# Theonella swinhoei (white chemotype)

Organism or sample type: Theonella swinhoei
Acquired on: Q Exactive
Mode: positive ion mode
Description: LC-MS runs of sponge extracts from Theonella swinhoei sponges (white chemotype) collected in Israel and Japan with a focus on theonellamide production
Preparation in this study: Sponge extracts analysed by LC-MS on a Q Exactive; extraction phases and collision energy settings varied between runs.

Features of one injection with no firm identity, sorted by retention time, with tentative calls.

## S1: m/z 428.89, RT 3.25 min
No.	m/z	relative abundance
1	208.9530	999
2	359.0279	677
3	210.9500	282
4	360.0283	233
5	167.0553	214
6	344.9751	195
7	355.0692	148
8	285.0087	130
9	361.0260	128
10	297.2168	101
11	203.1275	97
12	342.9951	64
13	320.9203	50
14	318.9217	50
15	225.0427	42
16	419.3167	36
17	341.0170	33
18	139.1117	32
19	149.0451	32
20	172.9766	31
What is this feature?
Reads as metal adduct ion. (p = 0.80)

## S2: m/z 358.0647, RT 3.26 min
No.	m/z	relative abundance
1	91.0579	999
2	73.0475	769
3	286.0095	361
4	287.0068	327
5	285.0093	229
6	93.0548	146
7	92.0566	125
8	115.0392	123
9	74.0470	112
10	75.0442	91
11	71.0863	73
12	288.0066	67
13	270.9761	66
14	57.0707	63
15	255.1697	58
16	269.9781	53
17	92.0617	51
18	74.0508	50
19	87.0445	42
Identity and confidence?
Low-mass fragments fit 115.0392 C5H7O3+, 93.0548 C3H9O3+, 75.0442 C3H7O2+, 71.0863 C5H11+, 57.0707 C4H9+.

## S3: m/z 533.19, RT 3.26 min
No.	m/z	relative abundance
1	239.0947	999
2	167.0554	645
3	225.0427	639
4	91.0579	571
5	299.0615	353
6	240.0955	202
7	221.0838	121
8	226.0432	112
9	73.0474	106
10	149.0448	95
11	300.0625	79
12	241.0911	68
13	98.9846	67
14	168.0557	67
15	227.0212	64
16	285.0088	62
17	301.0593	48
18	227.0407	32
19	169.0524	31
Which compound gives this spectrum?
Reads as siloxane background ion. (p = 0.95)

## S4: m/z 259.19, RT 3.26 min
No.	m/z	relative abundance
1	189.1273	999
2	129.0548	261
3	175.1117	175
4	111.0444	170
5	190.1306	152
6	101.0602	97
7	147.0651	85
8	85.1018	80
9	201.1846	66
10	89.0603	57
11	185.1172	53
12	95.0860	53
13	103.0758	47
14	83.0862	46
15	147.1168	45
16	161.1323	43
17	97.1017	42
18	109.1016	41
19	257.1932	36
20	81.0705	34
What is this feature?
Low-mass fragments fit 129.0548 C6H9O3+, 101.0602 C5H9O2+, 95.0860 C7H11+, 89.0603 C4H9O2+, 85.1018 C6H13+.

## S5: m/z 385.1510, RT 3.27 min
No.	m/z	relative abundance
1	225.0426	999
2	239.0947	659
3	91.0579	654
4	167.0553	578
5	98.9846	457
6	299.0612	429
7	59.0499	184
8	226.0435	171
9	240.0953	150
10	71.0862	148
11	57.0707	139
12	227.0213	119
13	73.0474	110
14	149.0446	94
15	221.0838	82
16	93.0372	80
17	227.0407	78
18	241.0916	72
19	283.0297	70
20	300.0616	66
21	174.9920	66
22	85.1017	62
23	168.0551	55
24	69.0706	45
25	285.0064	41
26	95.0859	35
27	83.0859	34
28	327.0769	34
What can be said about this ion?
Low-mass fragments fit 85.1017 C6H13+, 71.0862 C5H11+, 59.0499 C3H7O+, 57.0707 C4H9+.

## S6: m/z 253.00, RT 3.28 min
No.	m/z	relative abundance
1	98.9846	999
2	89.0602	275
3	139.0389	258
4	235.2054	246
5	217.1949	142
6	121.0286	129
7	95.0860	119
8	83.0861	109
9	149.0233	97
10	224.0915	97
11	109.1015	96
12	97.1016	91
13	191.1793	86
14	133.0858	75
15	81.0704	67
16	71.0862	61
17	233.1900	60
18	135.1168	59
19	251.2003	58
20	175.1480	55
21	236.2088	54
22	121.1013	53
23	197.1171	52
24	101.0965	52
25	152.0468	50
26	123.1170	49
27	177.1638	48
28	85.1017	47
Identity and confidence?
No annotation.

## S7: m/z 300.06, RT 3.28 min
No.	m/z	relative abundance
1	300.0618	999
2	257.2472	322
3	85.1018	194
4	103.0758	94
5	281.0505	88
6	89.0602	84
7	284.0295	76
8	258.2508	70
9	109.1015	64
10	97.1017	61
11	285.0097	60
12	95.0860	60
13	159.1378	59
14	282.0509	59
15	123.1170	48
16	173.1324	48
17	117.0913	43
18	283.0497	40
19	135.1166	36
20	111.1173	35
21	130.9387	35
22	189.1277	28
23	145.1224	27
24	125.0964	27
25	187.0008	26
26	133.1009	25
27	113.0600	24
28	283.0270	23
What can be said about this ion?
Low-mass fragments fit 113.0600 C6H9O2+, 97.1017 C7H13+, 95.0860 C7H11+, 89.0602 C4H9O2+, 85.1018 C6H13+.

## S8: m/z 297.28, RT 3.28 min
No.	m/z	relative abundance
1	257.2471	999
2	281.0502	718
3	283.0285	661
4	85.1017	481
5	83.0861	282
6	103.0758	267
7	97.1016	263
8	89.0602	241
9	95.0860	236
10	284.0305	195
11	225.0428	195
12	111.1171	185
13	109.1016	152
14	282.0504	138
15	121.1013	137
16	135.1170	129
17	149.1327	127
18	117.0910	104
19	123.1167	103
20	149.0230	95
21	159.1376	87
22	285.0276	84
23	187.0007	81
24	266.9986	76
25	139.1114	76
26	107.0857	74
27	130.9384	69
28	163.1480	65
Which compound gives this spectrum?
Low-mass fragments fit 111.1171 C8H15+, 109.1016 C8H13+, 103.0758 C5H11O2+, 97.1016 C7H13+, 95.0860 C7H11+, 89.0602 C4H9O2+, 85.1017 C6H13+, 83.0861 C6H11+.

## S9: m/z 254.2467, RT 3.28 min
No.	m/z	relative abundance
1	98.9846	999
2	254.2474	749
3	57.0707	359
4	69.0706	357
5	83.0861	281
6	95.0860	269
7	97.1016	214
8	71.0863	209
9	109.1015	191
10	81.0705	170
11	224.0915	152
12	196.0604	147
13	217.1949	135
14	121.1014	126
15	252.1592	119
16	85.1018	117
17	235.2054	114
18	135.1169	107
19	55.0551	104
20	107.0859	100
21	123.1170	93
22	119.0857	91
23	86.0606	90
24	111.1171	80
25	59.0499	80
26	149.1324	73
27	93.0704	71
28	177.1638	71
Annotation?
Low-mass fragments fit 123.1170 C9H15+, 111.1171 C8H15+, 109.1015 C8H13+, 97.1016 C7H13+, 95.0860 C7H11+, 86.0606 C4H8NO+, 85.1018 C6H13+, 83.0861 C6H11+, 81.0705 C6H9+, 71.0863 C5H11+, 69.0706 C5H9+, 59.0499 C3H7O+, 57.0707 C4H9+, 55.0551 C4H7+.

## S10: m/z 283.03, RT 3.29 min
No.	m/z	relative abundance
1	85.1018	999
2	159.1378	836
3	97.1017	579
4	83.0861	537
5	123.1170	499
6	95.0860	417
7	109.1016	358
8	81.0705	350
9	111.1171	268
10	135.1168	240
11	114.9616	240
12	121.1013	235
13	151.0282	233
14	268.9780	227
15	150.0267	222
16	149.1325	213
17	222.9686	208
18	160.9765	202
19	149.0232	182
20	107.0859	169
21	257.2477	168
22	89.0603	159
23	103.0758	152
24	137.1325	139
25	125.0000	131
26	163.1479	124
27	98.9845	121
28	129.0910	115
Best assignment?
Low-mass fragments fit 81.0705 C6H9+.

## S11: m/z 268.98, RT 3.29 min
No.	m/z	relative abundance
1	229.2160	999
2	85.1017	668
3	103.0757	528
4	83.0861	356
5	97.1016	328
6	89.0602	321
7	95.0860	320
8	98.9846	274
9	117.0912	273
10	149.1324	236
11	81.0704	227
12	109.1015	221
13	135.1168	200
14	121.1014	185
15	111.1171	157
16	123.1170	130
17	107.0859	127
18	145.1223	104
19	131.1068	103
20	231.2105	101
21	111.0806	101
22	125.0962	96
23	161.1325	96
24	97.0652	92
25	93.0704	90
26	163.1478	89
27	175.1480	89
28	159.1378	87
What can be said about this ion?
No annotation.

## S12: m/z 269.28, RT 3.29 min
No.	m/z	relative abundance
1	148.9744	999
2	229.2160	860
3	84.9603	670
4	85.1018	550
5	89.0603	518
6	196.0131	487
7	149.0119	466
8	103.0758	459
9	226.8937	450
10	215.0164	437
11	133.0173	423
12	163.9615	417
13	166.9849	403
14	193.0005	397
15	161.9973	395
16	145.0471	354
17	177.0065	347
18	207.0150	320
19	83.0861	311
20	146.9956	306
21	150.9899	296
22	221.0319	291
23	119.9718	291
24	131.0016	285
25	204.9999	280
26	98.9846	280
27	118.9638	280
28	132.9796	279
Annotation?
Unknown.

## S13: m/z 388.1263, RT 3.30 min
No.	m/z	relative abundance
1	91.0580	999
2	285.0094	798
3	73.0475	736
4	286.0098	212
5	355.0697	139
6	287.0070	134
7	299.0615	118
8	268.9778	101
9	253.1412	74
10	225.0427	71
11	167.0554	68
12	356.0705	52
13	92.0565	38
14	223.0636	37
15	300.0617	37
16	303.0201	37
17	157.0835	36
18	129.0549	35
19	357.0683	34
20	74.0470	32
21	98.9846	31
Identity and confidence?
Reads as siloxane background ion. (p = 0.95)

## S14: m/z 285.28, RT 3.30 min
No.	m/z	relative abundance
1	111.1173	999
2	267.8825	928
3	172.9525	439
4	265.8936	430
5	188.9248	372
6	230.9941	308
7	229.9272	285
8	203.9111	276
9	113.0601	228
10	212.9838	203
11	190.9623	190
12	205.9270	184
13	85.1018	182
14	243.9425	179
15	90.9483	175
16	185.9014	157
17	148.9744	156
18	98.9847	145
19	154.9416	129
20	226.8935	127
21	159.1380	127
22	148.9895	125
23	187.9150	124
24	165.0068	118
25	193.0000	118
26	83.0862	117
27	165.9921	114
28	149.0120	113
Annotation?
Low-mass fragments fit 111.1173 C8H15+, 85.1018 C6H13+, 83.0862 C6H11+.

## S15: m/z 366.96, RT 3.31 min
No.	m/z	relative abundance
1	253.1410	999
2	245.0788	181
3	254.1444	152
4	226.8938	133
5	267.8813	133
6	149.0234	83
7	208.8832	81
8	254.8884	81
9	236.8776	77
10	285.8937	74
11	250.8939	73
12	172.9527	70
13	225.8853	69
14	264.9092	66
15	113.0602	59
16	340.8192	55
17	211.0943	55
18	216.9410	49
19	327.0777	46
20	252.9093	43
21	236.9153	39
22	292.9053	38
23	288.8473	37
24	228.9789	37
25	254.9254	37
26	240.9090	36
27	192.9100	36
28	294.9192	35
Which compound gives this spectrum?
Reads as inorganic or metal-containing ion. (p = 0.80)

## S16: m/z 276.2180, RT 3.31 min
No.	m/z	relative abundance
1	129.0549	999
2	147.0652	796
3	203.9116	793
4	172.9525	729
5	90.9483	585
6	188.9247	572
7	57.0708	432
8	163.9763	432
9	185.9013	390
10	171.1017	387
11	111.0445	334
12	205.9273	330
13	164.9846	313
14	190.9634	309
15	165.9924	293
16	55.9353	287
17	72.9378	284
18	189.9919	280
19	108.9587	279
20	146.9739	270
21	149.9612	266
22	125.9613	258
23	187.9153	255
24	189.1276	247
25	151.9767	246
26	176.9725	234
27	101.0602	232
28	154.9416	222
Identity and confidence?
Low-mass fragments fit 101.0602 C5H9O2+.

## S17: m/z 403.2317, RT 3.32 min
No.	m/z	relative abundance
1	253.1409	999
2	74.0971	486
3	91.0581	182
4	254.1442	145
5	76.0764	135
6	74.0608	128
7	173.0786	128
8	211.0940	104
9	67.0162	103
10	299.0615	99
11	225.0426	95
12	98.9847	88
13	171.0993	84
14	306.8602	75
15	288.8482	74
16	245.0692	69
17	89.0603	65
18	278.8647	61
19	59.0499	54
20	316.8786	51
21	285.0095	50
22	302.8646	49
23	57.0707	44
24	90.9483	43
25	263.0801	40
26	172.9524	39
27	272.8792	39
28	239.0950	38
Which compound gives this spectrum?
Low-mass fragments fit 89.0603 C4H9O2+, 76.0764 C3H10NO+, 74.0971 C4H12N+, 74.0608 C3H8NO+, 59.0499 C3H7O+.

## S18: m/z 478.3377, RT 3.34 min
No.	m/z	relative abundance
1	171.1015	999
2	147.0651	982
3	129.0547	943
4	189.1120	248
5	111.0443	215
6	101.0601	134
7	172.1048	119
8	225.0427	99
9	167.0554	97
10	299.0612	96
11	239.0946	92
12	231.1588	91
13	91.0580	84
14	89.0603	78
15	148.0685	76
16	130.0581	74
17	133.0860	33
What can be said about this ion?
Low-mass fragments fit 111.0443 C6H7O2+, 101.0601 C5H9O2+, 89.0603 C4H9O2+.

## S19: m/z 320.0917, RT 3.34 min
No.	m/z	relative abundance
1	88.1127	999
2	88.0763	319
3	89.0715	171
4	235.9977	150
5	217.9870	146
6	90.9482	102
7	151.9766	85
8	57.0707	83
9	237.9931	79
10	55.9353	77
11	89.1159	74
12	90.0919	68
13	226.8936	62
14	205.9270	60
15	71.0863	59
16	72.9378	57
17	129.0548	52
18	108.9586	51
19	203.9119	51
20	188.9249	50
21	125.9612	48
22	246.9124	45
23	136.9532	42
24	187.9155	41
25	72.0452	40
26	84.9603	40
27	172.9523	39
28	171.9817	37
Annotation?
Reads as iron adduct ion (FeC13H23NO3Na+). (p = 0.66)
